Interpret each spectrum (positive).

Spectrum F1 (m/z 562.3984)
111.0443 : 10000 [C6H7O2+], 143.0706 : 5381 [C7H11O3+], 129.0547 : 3733 [C6H9O3+], 527.3588 : 3499 [C29H51O8+ (H2O + NH3 lost)], 83.0494 : 3132 [C5H7O+], 81.0338 : 2561 [C5H5O+], 271.1183 : 2450 [C13H19O6+], 95.0857 : 2052 [C7H11+],
289.1289 : 1614 [C13H21O7+], 385.2957 : 1514 [C22H41O5+ (C7H15NO4 lost)], 125.0964 : 1469 [C8H13O+], 125.0599 : 1434 [C7H9O2+], 83.0858 : 1396 [C6H11+], 97.1014 : 1359 [C7H13+]
Annotation: Likely formula C29H52O9 ([M+NH4]+, ion C29H56NO9+). Confidence 0.82. It comes off at 7.1 min.

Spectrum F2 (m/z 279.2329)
149.0237 : 10000, 81.0702 : 9478 [C6H9+ (C12H22O2 lost)], 95.0857 : 8940 [C7H11+ (C11H20O2 lost)], 109.1014 : 3804 [C8H13+ (C10H18O2 lost)], 279.2330 : 3582 [C18H31O2+ (precursor)], 123.1169 : 2177 [C9H15+ (C9H16O2 lost)], 93.0701 : 1843 [C7H9+ (C11H22O2 lost)], 121.1013 : 1617 [C9H13+ (C9H18O2 lost)],
107.0858 : 1599 [C8H11+ (C10H20O2 lost)], 135.1172 : 1553 [C10H15+ (C8H16O2 lost)], 137.1329 : 1055 [C10H17+ (C8H14O2 lost)], 173.1323 : 995, 83.0856 : 931 [C6H11+ (C12H20O2 lost)], 131.0859 : 861 [C10H11+ (C8H20O2 lost)]
Annotation: The ion is C18H31O2+. Confidence 1.00. It comes off at 7.1 min.

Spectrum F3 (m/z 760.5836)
89.0600 : 10000 [C4H9O2+], 133.0862 : 4863 [C6H13O3+], 85.1015 : 1748 [C6H13+], 177.1126 : 1379 [C8H17O4+], 87.0443 : 1263 [C4H7O2+], 117.0913 : 674 [C6H13O2+], 215.1280 : 601 [C11H19O4+], 97.1015 : 584 [C7H13+],
743.5538 : 514 [C38H79O13+ (NH3 lost)], 83.0858 : 450 [C6H11+], 285.2800 : 413 [C18H37O2+], 125.0962 : 362, 111.1173 : 301, 760.5870 : 271 [C38H82NO13+ (precursor)]
Annotation: Tentative composition C38H82NO13+. A better scan would help confirm this. Confidence 0.67. It comes off at 7.1 min.
Candidates for C38H78O13 [M+NH4]+, with the chance of each: CCCCCCCCCCCCCCOCCOCCOCCOCCOCCOCCOCCOCCOCCOCCOCCOCCO, p=25% | none of these, p=75%

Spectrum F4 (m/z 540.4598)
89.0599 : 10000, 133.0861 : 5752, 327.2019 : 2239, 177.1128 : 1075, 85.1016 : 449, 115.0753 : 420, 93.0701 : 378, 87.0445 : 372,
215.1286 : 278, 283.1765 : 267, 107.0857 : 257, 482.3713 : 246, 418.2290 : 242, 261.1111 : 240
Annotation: Low-mass fragments fit 133.0861 C6H13O3+, 89.0599 C4H9O2+. Commonly read as 133.0861 (polyethylene glycol unit), 89.0599 (polyethylene glycol unit), though other structures fit. No formula scored well. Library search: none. It comes off at 7.2 min.

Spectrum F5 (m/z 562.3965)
111.0443 : 10000 [C6H7O2+], 143.0706 : 7046 [C7H11O3+], 527.3582 : 4302 [C29H51O8+ (H2O + NH3 lost)], 271.1182 : 3562 [C13H19O6+], 129.0548 : 3447 [C6H9O3+], 385.2957 : 2964 [C22H41O5+ (C7H15NO4 lost)], 83.0494 : 2651 [C5H7O+], 161.0813 : 2118 [C7H13O4+],
289.1285 : 2030 [C13H21O7+], 509.3468 : 1932 [C29H49O7+ (2 H2O + NH3 lost)], 125.0600 : 1930 [C7H9O2+], 81.0339 : 1906 [C5H5O+], 562.3933 : 1359 [C29H56NO9+ (precursor)], 95.0857 : 1350 [C7H11+]
Annotation: Likely formula C29H52O9 ([M+NH4]+, ion C29H56NO9+). Confidence 0.82. It comes off at 7.2 min.

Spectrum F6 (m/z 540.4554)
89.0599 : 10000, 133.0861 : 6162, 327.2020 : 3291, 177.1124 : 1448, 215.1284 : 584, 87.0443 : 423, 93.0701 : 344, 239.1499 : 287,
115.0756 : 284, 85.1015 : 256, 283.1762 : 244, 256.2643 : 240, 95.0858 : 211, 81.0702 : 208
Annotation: Low-mass fragments fit 133.0861 C6H13O3+, 89.0599 C4H9O2+. Commonly read as 133.0861 (polyethylene glycol unit), 89.0599 (polyethylene glycol unit), though other structures fit. No formula scored well. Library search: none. It comes off at 7.2 min.

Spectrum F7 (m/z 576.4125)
111.0443 : 10000 [C6H7O2+], 83.0858 : 4001 [C6H11+], 285.1338 : 3870 [C14H21O6+], 175.0968 : 3623 [C8H15O4+], 541.3740 : 2903 [C30H53O8+ (H2O + NH3 lost)], 83.0494 : 2683 [C5H7O+], 81.0338 : 2419 [C5H5O+], 129.0548 : 2372 [C6H9O3+],
111.0807 : 1886 [C7H11O+], 303.1442 : 1772 [C14H23O7+], 95.0857 : 1714 [C7H11+], 157.0862 : 1498 [C8H13O3+], 523.3635 : 1130 [C30H51O7+ (2 H2O + NH3 lost)], 81.0702 : 1036 [C6H9+]
Annotation: Tentatively CCCCCCCCCCCCCCCCCC(=O)OC(CO)C1OCC(O)C1OC(=O)CCCCC(=O)O or a related isomer (C30H54O9, [M+NH4]+). Confidence 0.50. It comes off at 7.2 min.

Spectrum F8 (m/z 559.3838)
559.3834 : 10000 [C30H55O9+ (precursor)], 111.0443 : 4641 [C6H7O2+], 83.0858 : 2189 [C6H11+], 175.0968 : 1511 [C8H15O4+], 83.0494 : 1433 [C5H7O+], 95.0856 : 1185 [C7H11+], 81.0338 : 1118 [C5H5O+], 129.0549 : 1063 [C6H9O3+],
111.0806 : 1047 [C7H11O+], 285.1336 : 803 [C14H21O6+], 261.1467 : 694, 87.0441 : 678 [C4H7O2+], 157.0866 : 657 [C8H13O3+], 81.0703 : 654 [C6H9+]
Annotation: Likely formula C30H54O9 ([M+H]+, ion C30H55O9+). Confidence 0.78. It comes off at 7.2 min.

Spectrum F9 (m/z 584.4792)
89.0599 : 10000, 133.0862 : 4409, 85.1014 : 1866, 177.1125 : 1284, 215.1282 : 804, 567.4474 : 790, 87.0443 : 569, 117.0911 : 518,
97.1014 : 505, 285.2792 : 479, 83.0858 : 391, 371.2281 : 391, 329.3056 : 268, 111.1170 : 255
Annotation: Low-mass fragments fit 133.0862 C6H13O3+, 117.0911 C6H13O2+, 97.1014 C7H13+, 89.0599 C4H9O2+, 87.0443 C4H7O2+, 85.1014 C6H13+. Commonly read as 133.0862 (polyethylene glycol unit), 89.0599 (polyethylene glycol unit), though other structures fit. No formula scored well. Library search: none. It comes off at 7.2 min.

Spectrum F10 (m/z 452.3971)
89.0599 : 10000, 133.0862 : 5693, 239.1494 : 4846 [C10H23O6+], 411.2164 : 1057, 85.1016 : 872 [C6H13+], 177.1119 : 862, 327.0798 : 793, 95.0859 : 469 [C7H11+],
195.1228 : 417 [C8H19O5+], 142.9388 : 400, 151.0964 : 304, 239.1740 : 285, 97.0650 : 273, 107.0861 : 257
Annotation: Likely CCCCCCCCCCCCCCOCCOCCOCCOCCOCCO or a close isomer (C24H50O6, [M+NH4]+). Confidence 0.73. It comes off at 7.2 min.
Candidates for C24H50O6 [M+NH4]+, with the chance of each: CCCCCCCCCCCCCCOCCOCCOCCOCCOCCO, p=73% | none of these, p=27%

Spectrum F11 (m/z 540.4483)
89.0599 : 10000, 133.0861 : 4380, 85.1014 : 1875 [C6H13+], 523.4213 : 1302 [C28H59O8+ (NH3 lost)], 177.1124 : 1289, 327.2019 : 624 [C14H31O8+], 97.1014 : 506 [C7H13+], 285.2794 : 480 [C18H37O2+],
87.0443 : 388, 117.0912 : 376, 83.0858 : 365, 111.1171 : 274, 329.3060 : 264, 221.1385 : 216
Annotation: Tentatively CCCCCCCCCCCCCCOCCOCCOCCOCCOCCOCCOCCO or a related isomer (C28H58O8, [M+NH4]+). Confidence 0.53. It comes off at 7.3 min.
Candidates for C28H58O8 [M+NH4]+, with the chance of each: CCCCCCCCCCCCCCOCCOCCOCCOCCOCCOCCOCCO, p=53% | none of these, p=47%

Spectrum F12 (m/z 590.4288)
111.0443 : 10000 [C6H7O2+], 129.0548 : 4395 [C6H9O3+], 299.1495 : 3840 [C15H23O6+], 189.1124 : 3748 [C9H17O4+], 125.0963 : 3140 [C8H13O+], 97.1014 : 2903 [C7H13+], 83.0494 : 2747 [C5H7O+], 555.3898 : 2185 [C31H55O8+ (H2O + NH3 lost)],
385.2954 : 1912 [C22H41O5+], 81.0339 : 1511 [C5H5O+], 317.1592 : 1220 [C15H25O7+], 83.0857 : 1049 [C6H11+], 81.0702 : 1042 [C6H9+], 95.0857 : 1001 [C7H11+]
Annotation: Likely formula C31H56O9 ([M+NH4]+, ion C31H60NO9+). Confidence 0.82. It comes off at 7.3 min.

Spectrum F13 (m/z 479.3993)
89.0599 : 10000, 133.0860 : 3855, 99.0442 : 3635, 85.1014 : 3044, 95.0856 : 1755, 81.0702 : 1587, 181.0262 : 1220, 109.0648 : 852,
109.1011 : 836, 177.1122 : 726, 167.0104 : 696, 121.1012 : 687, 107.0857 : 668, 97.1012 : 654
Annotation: Low-mass fragments fit 133.0860 C6H13O3+, 121.1012 C9H13+, 109.1011 C8H13+, 109.0648 C7H9O+, 107.0857 C8H11+, 99.0442 C5H7O2+, 97.1012 C7H13+, 95.0856 C7H11+, 89.0599 C4H9O2+, 85.1014 C6H13+, 81.0702 C6H9+. Commonly read as 133.0860 (polyethylene glycol unit), 89.0599 (polyethylene glycol unit), though other structures fit. No formula scored well. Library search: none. It comes off at 7.3 min.

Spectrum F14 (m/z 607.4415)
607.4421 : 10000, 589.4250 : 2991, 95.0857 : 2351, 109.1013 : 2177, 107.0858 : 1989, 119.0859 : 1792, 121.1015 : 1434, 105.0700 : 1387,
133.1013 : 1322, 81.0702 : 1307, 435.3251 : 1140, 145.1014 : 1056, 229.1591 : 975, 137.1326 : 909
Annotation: Low-mass fragments fit 145.1014 C11H13+, 137.1326 C10H17+, 133.1013 C10H13+, 121.1015 C9H13+, 119.0859 C9H11+, 109.1013 C8H13+, 107.0858 C8H11+, 105.0700 C8H9+, 95.0857 C7H11+, 81.0702 C6H9+. No formula scored well. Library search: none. It comes off at 7.3 min.

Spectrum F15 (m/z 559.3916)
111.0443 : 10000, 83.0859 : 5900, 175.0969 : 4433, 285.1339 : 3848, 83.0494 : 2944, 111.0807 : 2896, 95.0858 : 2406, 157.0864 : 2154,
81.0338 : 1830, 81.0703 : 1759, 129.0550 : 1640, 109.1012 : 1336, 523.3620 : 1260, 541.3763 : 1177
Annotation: Low-mass fragments fit 157.0864 C8H13O3+, 129.0550 C6H9O3+, 111.0807 C7H11O+, 111.0443 C6H7O2+, 109.1012 C8H13+, 95.0858 C7H11+, 83.0859 C6H11+, 83.0494 C5H7O+, 81.0703 C6H9+, 81.0338 C5H5O+. No formula scored well. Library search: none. It comes off at 7.4 min.

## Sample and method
Study organism: Homo sapiens
Acquired on: Q Exactive
Preparation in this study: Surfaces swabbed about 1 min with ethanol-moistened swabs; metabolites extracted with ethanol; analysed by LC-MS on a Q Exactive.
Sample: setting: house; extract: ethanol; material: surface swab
Dataset: Homechem LCMS data
Accession: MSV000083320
